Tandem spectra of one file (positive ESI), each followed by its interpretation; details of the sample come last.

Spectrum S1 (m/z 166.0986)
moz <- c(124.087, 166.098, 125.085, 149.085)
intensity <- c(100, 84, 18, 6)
label <- c("C6H10N3+ (loss of C2H2O)", "C8H12N3O+ (precursor)", NA, NA)
ID: C8H12N3O+; most likely C8H11N3O as [M+H]+. No structure assigned. Likely class: Organonitrogen compounds. A better scan would help confirm this. RT = 572 s.
Structure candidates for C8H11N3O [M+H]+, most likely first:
- 0.07 N-(2,5-dimethylpyrimidin-4-yl)acetamide, CC(=O)Nc1nc(C)ncc1C (in silico)
- 0.06 N-(2,6-dimethylpyrimidin-4-yl)acetamide, CC(=O)Nc1cc(C)nc(C)n1 (in silico)
- 0.05 N-(4,6-dimethylpyrimidin-2-yl)acetamide, CC(=O)Nc1nc(C)cc(C)n1
- 0.82 none of these

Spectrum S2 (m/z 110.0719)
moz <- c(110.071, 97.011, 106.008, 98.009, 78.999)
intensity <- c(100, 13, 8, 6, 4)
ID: Best ion formula, uncertain: C5H8N3+. A better scan would help confirm this. RT = 553 s

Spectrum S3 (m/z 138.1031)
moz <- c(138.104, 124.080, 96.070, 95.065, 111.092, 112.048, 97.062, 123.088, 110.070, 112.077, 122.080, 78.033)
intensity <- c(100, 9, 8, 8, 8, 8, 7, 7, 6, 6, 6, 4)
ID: The ion is C7H12N3+. A better scan would help confirm this. RT = 563 s

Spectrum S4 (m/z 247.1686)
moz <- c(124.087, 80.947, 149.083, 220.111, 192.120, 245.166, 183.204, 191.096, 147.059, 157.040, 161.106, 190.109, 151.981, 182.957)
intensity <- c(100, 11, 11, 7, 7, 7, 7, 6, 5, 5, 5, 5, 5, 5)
label <- c("C6H10N3+", NA, "C7H9N4+ (loss of C5H10N2)", NA, NA, NA, NA, NA, NA, NA, "C10H13N2+ (loss of C2H6N4)", "C9H12N5+ (loss of C3H7N)", NA, NA)
ID: Best ion formula, uncertain: C12H19N6+. A better scan would help confirm this. RT = 587 s

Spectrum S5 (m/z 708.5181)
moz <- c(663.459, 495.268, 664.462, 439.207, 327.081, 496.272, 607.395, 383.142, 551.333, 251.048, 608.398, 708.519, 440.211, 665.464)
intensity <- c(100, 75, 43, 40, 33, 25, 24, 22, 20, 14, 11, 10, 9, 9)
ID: Losses from the precursor: C2H7N to 663.459. Ranked ion formulas (unconfirmed): C37H75NO9P+ 0.41. RT = 592 s

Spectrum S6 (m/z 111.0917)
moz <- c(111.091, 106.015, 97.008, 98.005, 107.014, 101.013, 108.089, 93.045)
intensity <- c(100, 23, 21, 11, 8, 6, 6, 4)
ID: Best ion formula, uncertain: C6H11N2+. RT = 575 s

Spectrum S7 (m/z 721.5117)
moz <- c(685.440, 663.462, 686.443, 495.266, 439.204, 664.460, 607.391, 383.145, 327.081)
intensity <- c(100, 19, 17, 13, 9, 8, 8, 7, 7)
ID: Best ion formula, uncertain: C44H70N2O4P+. Another ion of the same compound would help confirm this. Much of the strong signal is not assigned to this ion. RT = 593 s

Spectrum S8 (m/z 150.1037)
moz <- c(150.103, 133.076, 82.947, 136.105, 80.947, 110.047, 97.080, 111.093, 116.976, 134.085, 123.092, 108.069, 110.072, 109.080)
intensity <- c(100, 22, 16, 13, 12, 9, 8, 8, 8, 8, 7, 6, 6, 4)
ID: Best ion formula, uncertain: C8H12N3+. A better scan would help confirm this. RT = 589 s

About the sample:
Species named by the depositors: Escherichia coli
Instrument: maXis 4G
Extract: solid-phase extraction, methanol eluate
Medium: tryptic soy broth
Material: culture supernatant
Study: AMG Bloom Attack
Repository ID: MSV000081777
